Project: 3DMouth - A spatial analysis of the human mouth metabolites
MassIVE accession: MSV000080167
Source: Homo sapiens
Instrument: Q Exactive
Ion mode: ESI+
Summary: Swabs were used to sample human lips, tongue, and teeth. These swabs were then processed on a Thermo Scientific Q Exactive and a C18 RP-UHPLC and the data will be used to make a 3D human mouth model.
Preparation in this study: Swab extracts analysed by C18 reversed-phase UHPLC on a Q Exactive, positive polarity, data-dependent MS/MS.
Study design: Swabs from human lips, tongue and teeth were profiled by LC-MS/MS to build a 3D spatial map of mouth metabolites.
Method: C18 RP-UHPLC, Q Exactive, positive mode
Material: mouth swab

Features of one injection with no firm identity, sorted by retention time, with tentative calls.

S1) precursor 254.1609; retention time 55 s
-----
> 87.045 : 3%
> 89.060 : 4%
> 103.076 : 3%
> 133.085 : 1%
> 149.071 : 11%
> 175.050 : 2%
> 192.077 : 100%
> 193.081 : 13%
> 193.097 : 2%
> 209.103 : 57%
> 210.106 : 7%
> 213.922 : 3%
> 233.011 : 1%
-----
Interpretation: Tentative composition C10H24NO6+. This spectrum alone may not be enough to confirm it. Much of the strong signal is not assigned to this ion.

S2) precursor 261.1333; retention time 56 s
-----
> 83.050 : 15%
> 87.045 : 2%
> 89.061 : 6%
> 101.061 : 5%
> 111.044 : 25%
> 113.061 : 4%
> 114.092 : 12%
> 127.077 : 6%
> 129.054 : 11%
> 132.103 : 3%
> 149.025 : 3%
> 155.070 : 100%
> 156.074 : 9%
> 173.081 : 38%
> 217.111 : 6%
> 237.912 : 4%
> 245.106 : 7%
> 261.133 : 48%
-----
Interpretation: Probably not a sample metabolite as such: magnesium adduct ion, MgC12H19N3O2+.

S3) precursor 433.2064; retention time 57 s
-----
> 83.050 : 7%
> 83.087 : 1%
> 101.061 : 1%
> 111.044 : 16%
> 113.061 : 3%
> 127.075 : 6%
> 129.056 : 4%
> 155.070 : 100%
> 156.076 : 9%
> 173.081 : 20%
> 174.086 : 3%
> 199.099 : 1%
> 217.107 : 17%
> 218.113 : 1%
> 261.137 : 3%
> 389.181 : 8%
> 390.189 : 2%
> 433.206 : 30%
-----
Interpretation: Tentatively 1,4,7,14,17,20-hexaoxacyclohexacosane-8,13,21,26-tetrone, O=C1CCCCC(=O)OCCOCCOC(=O)CCCCC(=O)OCCOCCO1 (C20H32O10, [M+H]+). Likely class: Carboxylic acids and derivatives.
Annotated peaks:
- 433.206 C20H33O10+ precursor
- 389.181 C18H29O9+ loss of C2H4O
- 217.107 C10H17O5+
- 173.081 C8H13O4+
- 127.075 C7H11O2+
- 111.044 C6H7O2+
- 83.050 C5H7O+
Possible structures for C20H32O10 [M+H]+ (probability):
- 0.67 1,4,7,14,17,20-hexaoxacyclohexacosane-8,13,21,26-tetrone, O=C1CCCCC(=O)OCCOCCOC(=O)CCCCC(=O)OCCOCCO1
- 0.33 other

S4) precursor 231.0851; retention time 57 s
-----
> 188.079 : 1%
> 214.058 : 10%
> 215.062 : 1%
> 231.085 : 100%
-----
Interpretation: Tentative composition C9H12N4NaO2+.
Annotated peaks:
- 231.085 C9H12N4NaO2+ precursor
- 214.058 C9H9N3NaO2+ loss of NH3
- 188.079 C8H11N3NaO+ loss of HNCO

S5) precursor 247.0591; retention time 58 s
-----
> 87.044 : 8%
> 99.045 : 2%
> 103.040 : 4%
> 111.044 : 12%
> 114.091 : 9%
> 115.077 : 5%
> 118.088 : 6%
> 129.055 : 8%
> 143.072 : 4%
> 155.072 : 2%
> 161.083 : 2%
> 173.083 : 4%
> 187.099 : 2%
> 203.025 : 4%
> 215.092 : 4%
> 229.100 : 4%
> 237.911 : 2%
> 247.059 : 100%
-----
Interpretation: Composition C9H12KN4O2+; not identified further. This ion alone may not settle the call.

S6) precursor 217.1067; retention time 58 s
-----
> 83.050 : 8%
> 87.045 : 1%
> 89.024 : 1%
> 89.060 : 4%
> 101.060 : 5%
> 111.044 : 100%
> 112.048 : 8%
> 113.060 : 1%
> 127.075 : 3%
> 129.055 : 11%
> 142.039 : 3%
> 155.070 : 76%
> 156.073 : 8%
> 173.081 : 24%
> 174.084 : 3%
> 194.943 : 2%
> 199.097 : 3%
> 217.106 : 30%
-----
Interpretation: Tentatively Lactone G (AA-DEG), O=C1CCCCC(=O)OCCOCCO1 (C10H16O5, [M+H]+).
Annotated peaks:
- 217.106 C10H17O5+ precursor
- 173.081 C8H13O4+ loss of C2H4O
- 129.055 C6H9O3+ loss of C4H8O2
- 111.044 C6H7O2+
- 101.060 C5H9O2+
- 89.060 C4H9O2+
- 83.050 C5H7O+
Possible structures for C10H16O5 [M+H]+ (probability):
- 0.62 Lactone G (AA-DEG), O=C1CCCCC(=O)OCCOCCO1
- 0.38 other

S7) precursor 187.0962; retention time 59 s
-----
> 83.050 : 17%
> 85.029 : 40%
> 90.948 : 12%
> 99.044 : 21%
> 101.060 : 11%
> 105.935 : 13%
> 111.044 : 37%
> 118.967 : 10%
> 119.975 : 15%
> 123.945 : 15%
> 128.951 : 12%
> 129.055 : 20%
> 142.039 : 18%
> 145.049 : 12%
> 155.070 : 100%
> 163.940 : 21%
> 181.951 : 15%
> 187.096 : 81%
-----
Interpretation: Tentative composition C9H15O4+.
Annotated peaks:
- 187.096 C9H15O4+ precursor
- 145.049 C6H9O4+ loss of C3H6
- 129.055 C6H9O3+ loss of C3H6O
- 111.044 C6H7O2+ loss of C3H8O2
- 101.060 C5H9O2+ loss of C4H6O2
- 99.044 C5H7O2+ loss of C4H8O2
- 85.029 C4H5O2+
- 83.050 C5H7O+

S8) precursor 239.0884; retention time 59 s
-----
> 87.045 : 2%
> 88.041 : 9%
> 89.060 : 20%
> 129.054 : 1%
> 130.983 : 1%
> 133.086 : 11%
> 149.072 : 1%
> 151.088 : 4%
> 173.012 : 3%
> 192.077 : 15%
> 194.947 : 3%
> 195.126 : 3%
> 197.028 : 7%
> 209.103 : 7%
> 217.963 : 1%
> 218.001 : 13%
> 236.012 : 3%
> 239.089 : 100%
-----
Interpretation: Composition C10H16NaO5+; not identified further. This ion alone may not settle the call.

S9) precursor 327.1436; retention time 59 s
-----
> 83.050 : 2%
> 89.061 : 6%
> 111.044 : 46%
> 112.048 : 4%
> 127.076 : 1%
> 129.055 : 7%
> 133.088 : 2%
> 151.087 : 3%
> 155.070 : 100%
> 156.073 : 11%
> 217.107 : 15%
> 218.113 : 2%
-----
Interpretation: Tentative composition C16H23O7+.
Annotated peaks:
- 217.107 C10H17O5+
- 129.055 C6H9O3+
- 111.044 C6H7O2+

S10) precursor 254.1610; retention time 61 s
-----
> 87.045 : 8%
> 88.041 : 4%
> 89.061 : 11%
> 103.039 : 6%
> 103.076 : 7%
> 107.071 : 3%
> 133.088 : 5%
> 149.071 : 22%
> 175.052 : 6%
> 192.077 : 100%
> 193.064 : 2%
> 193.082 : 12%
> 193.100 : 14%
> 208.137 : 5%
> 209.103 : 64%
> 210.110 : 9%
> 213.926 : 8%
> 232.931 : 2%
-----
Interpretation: Tentative composition C10H24NO6+. This spectrum alone may not be enough to confirm it. Much of the strong signal is not assigned to this ion.

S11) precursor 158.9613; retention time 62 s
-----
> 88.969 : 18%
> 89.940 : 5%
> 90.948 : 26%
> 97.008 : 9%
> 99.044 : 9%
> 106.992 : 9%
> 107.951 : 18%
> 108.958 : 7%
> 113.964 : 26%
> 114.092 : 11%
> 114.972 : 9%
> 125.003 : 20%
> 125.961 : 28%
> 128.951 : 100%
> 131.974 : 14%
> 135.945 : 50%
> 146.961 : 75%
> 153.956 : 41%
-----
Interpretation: Reads as inorganic or metal-containing ion.

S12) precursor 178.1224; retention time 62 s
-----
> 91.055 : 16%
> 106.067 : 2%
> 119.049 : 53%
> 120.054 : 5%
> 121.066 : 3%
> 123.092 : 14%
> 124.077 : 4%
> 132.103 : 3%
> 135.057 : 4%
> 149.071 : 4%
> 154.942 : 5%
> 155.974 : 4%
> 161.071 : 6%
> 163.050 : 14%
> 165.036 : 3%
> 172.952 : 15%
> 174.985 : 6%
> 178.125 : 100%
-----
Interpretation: Neutral losses: C3H9N to 119.049. By mass alone: 123.092 C7H11N2+, 91.055 C7H7+. Often a marker: 91.055 (benzyl or tropylium); isomers are possible.

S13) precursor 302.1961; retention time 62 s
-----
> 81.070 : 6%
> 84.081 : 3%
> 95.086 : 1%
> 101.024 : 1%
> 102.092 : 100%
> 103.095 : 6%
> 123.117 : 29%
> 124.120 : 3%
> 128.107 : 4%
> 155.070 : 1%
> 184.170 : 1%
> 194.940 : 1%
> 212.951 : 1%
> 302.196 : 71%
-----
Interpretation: Tentatively CC1(C)CC(OC(=O)CCC(=O)O)CC(C)(C)N1CCO (C15H27NO5, [M+H]+).
Annotated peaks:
- 302.196 C15H28NO5+ precursor
- 123.117 C9H15+
- 102.092 C5H12NO+
- 81.070 C6H9+
Possible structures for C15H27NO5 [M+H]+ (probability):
- 0.66 CC1(C)CC(OC(=O)CCC(=O)O)CC(C)(C)N1CCO
- 0.05 CC1(C)CC(O)CC(C)(C)N1CCOC(=O)CCC(=O)O
- 0.04 CCON1C(C)(C)CC(OC(=O)CCC(=O)O)CC1(C)C
- 0.03 CC(O)N1C(C)(C)CC(OC(=O)CCC(=O)O)CC1(C)C
- 0.22 other

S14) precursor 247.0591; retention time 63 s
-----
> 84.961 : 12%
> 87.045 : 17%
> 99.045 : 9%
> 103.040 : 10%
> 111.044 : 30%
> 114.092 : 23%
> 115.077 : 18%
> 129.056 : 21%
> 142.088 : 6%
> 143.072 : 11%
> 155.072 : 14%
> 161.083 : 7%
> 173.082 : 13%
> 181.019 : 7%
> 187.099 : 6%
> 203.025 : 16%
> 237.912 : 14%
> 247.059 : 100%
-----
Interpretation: Composition C9H12KN4O2+; not identified further. This ion alone may not settle the call.

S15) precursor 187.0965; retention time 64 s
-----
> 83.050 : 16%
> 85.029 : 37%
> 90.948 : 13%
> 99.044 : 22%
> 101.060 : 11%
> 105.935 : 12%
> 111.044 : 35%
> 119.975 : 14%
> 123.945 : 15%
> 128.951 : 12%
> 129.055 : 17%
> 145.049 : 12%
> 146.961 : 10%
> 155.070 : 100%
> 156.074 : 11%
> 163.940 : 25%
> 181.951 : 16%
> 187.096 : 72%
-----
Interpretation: Tentative composition C9H15O4+.
Annotated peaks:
- 187.096 C9H15O4+ precursor
- 145.049 C6H9O4+ loss of C3H6
- 129.055 C6H9O3+ loss of C3H6O
- 111.044 C6H7O2+ loss of C3H8O2
- 101.060 C5H9O2+ loss of C4H6O2
- 99.044 C5H7O2+ loss of C4H8O2
- 85.029 C4H5O2+
- 83.050 C5H7O+

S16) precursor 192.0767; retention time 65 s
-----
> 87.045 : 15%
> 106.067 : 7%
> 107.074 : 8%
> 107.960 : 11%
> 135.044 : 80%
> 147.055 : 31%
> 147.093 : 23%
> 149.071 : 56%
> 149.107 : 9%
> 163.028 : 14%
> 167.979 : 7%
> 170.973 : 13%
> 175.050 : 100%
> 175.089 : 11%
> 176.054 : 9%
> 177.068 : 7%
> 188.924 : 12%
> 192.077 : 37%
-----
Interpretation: C9H10N3O2+; most likely C9H9N3O2 as [M+H]+. No structure assigned.
Annotated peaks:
- 192.077 C9H10N3O2+ precursor
- 175.050 C9H7N2O2+ loss of NH3
- 149.071 C8H9N2O+ loss of HNCO
- 147.055 C8H7N2O+ loss of CH3NO
- 135.044 C8H7O2+ loss of CH3N3

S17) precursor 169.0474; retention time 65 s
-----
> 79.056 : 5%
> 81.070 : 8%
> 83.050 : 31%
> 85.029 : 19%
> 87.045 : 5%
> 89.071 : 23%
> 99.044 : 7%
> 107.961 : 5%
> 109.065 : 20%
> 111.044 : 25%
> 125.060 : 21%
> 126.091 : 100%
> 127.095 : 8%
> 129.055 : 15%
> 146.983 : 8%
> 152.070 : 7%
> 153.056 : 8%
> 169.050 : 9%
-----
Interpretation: Tentative composition C6H10NaO4+. Much of the strong signal is not assigned to this ion.

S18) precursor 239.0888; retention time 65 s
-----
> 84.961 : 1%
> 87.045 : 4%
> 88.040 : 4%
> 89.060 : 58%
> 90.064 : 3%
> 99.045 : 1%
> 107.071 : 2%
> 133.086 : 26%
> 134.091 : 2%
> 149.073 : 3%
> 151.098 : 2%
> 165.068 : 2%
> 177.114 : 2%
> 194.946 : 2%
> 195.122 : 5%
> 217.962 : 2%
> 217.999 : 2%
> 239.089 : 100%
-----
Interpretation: Tentatively Lactone G (AA-DEG), O=C1CCCCC(=O)OCCOCCO1 (C10H16O5, [M+Na]+). This ion alone may not settle the call.
Annotated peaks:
- 239.089 C10H16NaO5+ precursor
- 133.086 C6H13O3+
- 89.060 C4H9O2+
- 87.045 C4H7O2+

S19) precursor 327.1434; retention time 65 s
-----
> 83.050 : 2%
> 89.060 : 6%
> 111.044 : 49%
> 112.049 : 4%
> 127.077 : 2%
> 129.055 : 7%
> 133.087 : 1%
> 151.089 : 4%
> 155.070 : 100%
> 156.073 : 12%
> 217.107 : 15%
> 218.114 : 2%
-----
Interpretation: Tentative composition C16H23O7+.
Annotated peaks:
- 217.107 C10H17O5+
- 129.055 C6H9O3+
- 111.044 C6H7O2+
- 89.060 C4H9O2+

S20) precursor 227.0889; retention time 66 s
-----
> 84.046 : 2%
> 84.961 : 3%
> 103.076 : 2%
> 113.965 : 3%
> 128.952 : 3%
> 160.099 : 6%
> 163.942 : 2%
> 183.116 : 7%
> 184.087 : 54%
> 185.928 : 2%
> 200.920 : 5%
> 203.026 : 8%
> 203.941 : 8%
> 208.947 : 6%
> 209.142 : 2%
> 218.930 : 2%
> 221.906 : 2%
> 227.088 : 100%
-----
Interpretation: Reads as inorganic or metal-containing ion. A better scan would help confirm this.

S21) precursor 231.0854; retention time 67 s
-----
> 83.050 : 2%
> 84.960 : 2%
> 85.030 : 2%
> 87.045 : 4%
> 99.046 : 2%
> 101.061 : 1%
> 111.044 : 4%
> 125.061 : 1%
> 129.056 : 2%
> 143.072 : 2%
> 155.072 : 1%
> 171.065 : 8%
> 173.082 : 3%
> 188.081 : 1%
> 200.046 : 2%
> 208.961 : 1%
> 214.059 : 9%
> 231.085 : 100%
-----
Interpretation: Tentative composition C9H12N4NaO2+. A better scan would help confirm this.

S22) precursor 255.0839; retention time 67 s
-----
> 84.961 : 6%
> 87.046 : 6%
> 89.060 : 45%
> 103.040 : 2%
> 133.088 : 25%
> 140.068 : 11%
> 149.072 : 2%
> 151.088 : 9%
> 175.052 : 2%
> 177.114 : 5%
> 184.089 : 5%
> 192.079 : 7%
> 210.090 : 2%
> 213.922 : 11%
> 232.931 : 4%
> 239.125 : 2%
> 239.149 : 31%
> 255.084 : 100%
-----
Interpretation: Tentative composition C10H16NaO6+.

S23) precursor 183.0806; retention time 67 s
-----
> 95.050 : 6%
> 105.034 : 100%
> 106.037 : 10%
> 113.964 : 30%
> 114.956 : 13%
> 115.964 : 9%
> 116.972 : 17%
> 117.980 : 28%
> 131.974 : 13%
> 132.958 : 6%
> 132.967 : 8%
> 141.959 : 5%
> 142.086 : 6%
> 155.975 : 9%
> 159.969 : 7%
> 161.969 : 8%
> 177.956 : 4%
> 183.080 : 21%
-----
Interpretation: [M+H]+ of C13H10O, probably Benzophenone, O=C(c1ccccc1)c1ccccc1.

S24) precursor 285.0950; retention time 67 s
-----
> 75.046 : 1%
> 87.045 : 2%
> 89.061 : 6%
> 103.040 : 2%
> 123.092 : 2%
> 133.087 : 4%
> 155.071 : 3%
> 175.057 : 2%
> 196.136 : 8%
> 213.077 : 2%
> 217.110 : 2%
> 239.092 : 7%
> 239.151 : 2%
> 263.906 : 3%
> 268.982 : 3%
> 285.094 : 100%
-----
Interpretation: Tentative composition C11H18NaO7+. This ion alone may not settle the call.

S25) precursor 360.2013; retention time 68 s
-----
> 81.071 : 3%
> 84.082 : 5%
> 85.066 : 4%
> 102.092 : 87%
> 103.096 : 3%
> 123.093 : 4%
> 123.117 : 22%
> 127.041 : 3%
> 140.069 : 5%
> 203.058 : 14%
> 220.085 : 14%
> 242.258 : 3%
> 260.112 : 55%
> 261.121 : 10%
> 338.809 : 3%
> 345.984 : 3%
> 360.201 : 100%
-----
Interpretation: C17H30NO7+; most likely C17H29NO7 as [M+H]+. No structure assigned. A better scan would help confirm this.
Annotated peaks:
- 360.201 C17H30NO7+ precursor
- 260.112 C11H18NO6+
- 123.117 C9H15+
- 102.092 C5H12NO+
- 84.082 C5H10N+
Possible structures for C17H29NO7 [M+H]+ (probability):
- 0.11 CC1(C)CC(OC(=O)CC(CC(=O)O)C(=O)O)CC(C)(C)N1CCO (in silico)
- 0.89 other
